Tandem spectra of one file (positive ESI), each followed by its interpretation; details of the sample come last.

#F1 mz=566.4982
81.070|3.3
83.086|3.4
89.060|49.3
95.086|3.8
97.102|3.6
109.102|3.3
133.086|35.7
177.112|4.8
239.149|53.7 (C10H23O6+)
311.294|100.0
Call: Ion formula probably C31H68NO7+. This spectrum alone may not be enough to confirm it. Estimated probability 0.63. Eluted at 708 s.

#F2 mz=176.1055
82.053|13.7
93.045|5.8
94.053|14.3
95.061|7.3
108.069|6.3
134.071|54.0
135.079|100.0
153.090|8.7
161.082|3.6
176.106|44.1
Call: Low-mass fragments fit 134.071 C7H8N3+. Eluted at 724 s.

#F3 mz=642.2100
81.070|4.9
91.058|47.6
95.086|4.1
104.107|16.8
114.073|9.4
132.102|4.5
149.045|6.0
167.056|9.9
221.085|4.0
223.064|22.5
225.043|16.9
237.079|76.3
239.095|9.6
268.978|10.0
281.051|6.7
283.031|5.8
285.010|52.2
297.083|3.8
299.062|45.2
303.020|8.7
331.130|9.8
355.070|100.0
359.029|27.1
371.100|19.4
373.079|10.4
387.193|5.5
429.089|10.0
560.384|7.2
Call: Reads as siloxane background ion. Estimated probability 0.95. Eluted at 728 s.

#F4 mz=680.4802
115.087|10.7
130.086|9.7
147.113|3.9
327.078|15.2 (C18H16O4P+)
383.140|33.4 (C22H24O4P+)
439.203|56.6 (C26H32O4P+)
495.266|100.0 (C30H40O4P+)
551.328|51.8 (C34H48O4P+)
607.391|49.4 (C38H56O4P+)
663.453|27.1 (C42H64O4P+)
Call: [M+NH4]+ of C42H63O4P, probably Tris(2,4-di-tert-butylphenyl)phosphate, CC(C)(C)c1ccc(OP(=O)(Oc2ccc(C(C)(C)C)cc2C(C)(C)C)Oc2ccc(C(C)(C)C)cc2C(C)(C)C)c(C(C)(C)C)c1. Class: Organic phosphoric acids and derivatives. Estimated probability 0.83. Eluted at 718 s.
Chance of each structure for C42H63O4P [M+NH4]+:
0.83 Tris(2,4-di-tert-butylphenyl)phosphate, CC(C)(C)c1ccc(OP(=O)(Oc2ccc(C(C)(C)C)cc2C(C)(C)C)Oc2ccc(C(C)(C)C)cc2C(C)(C)C)c(C(C)(C)C)c1
0.17 none of these

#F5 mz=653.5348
79.055|18.6 (C6H7+)
81.071|72.0 (C6H9+)
83.086|23.4 (C6H11+)
93.070|28.8 (C7H9+)
95.086|64.0 (C7H11+)
97.101|15.6 (C7H13+)
105.070|12.6 (C8H9+)
107.086|23.3 (C8H11+)
109.102|38.0 (C8H13+)
119.086|17.9 (C9H11+)
121.102|30.0
123.117|20.3 (C9H15+)
131.085|9.3 (C10H11+)
133.101|16.3
135.117|21.6 (C10H15+)
137.132|8.9 (C10H17+)
147.117|17.1 (C11H15+)
149.133|13.6 (C11H17+)
161.133|14.0 (C12H17+)
163.148|9.9 (C12H19+)
175.148|9.6 (C13H19+)
245.227|17.9 (C18H29+)
261.221|16.7 (C18H29O+)
263.237|15.0 (C18H31O+)
337.274|100.0 (C21H37O3+)
339.290|15.0 (C21H39O3+)
599.504|83.9 (C39H67O4+)
617.513|47.3
Call: Ion formula probably C39H73O7+. Eluted at 716 s.

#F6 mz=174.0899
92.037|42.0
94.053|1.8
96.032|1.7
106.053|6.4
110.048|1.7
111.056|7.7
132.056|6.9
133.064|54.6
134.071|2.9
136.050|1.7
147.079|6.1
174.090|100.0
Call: Precursor loses HCN to 147.079. Low-mass fragments fit 134.071 C7H8N3+, 132.056 C7H6N3+. Eluted at 718 s.

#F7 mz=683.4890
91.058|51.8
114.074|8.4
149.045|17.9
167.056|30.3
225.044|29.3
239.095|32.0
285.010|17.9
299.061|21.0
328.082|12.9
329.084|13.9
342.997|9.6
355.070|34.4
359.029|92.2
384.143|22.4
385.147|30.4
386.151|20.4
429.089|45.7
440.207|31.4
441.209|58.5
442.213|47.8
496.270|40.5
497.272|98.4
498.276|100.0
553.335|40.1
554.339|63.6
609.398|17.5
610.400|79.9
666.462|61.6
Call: Reads as siloxane background ion. A better scan would help confirm this. Estimated probability 0.93. Eluted at 727 s.

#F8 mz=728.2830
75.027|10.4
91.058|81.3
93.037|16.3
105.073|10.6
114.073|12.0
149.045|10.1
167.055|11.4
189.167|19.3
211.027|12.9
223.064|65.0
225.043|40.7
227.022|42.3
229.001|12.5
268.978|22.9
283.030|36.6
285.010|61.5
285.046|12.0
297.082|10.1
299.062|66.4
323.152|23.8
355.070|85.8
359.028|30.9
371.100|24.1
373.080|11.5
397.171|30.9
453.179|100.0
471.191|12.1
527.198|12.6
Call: Reads as siloxane background ion. Estimated probability 0.95. Eluted at 708 s.

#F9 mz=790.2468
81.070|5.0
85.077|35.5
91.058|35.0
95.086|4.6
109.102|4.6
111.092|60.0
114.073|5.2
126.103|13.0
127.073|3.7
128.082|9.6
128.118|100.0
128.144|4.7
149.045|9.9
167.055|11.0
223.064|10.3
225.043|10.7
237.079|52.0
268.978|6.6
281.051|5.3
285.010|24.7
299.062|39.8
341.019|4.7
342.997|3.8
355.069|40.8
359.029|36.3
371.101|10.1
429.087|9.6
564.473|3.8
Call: Reads as siloxane background ion. Estimated probability 0.95. Eluted at 730 s.

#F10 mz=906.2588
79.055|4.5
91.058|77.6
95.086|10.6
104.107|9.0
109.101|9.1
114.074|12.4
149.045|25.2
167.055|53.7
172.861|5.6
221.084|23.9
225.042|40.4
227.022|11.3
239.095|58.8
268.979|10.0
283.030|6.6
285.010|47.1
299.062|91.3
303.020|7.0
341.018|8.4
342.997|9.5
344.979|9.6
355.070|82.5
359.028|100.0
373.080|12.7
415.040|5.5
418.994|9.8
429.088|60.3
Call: Reads as siloxane background ion. Estimated probability 0.95. Eluted at 716 s.

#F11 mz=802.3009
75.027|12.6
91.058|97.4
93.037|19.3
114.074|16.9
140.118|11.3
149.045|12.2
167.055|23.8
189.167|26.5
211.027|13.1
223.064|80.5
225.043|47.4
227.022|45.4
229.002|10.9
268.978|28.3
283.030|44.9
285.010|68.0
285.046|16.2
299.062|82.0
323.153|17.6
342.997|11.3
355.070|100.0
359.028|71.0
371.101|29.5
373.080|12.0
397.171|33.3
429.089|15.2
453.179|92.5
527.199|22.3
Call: Low-mass fragments fit 149.045 C5H9O5+, 140.118 C7H14N3+. Eluted at 741 s.

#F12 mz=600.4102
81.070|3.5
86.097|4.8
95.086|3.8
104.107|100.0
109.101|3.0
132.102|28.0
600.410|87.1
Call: Low-mass fragments fit 132.102 C6H14NO2+, 104.107 C5H14NO+. Commonly read as 104.107 (choline), though other structures fit. Formula candidates: C32H58NO9+ 0.78. Eluted at 710 s.

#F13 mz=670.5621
79.055|13.1 (C6H7+)
81.071|67.5 (C6H9+)
83.086|24.1 (C6H11+)
91.055|10.5 (C7H7+)
93.070|22.2 (C7H9+)
95.086|53.8 (C7H11+)
97.102|18.1 (C7H13+)
105.070|11.0 (C8H9+)
107.086|24.9 (C8H11+)
109.102|38.2 (C8H13+)
119.086|16.8 (C9H11+)
121.101|25.4
123.117|19.9 (C9H15+)
131.086|10.7 (C10H11+)
133.101|15.8
135.117|18.8 (C10H15+)
147.117|12.0 (C11H15+)
149.132|13.2 (C11H17+)
161.133|12.3 (C12H17+)
173.133|9.3 (C13H17+)
175.149|8.7 (C13H19+)
243.211|9.1 (C18H27+)
245.227|12.2 (C18H29+)
263.237|15.3 (C18H31O+)
337.274|100.0 (C21H37O3+)
339.291|14.0 (C21H39O3+)
599.504|51.7 (C39H67O4+)
617.514|48.9 (C39H69O5+)
Call: C39H76NO7+; most likely C39H72O7 as [M+NH4]+. No structure assigned. Estimated probability 0.96. Eluted at 710 s.

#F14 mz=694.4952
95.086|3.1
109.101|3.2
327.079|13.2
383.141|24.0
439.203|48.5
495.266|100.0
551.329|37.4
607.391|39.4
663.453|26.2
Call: Formula candidates: C43H69NO4P+ 0.11. Eluted at 735 s.

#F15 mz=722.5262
81.070|6.8 (C6H9+)
85.102|12.0 (C6H13+)
95.086|6.1 (C7H11+)
327.078|67.4
453.219|36.1 (C27H34O4P+)
579.361|37.8 (C36H52O4P+)
705.500|100.0 (C45H70O4P+)
Call: Ion formula probably C45H73NO4P+. Estimated probability 0.51. Eluted at 712 s.
Chance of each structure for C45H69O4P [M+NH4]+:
0.20 tris(4-nonylphenyl) phosphate, CCCCCCCCCc1ccc(OP(=O)(Oc2ccc(CCCCCCCCC)cc2)Oc2ccc(CCCCCCCCC)cc2)cc1
0.05 tris(2-nonylphenyl) phosphate, CCCCCCCCCc1ccccc1OP(=O)(Oc1ccccc1CCCCCCCCC)Oc1ccccc1CCCCCCCCC
0.03 (3-nonylphenyl) bis(4-nonylphenyl) phosphate, CCCCCCCCCc1ccc(OP(=O)(Oc2ccc(CCCCCCCCC)cc2)Oc2cccc(CCCCCCCCC)c2)cc1
0.03 CC(C)CCCCCCc1ccc(OP(=O)(Oc2ccc(CCCCCCC(C)C)cc2)Oc2ccc(CCCCCCC(C)C)cc2)cc1 (in silico)
0.69 none of these

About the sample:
Source given for the study: environmental samples
MS platform: Q Exactive
Preparation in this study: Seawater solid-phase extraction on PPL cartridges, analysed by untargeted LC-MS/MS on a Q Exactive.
Extract: PPL solid-phase extraction
Material: coastal sea water DOM
Dataset: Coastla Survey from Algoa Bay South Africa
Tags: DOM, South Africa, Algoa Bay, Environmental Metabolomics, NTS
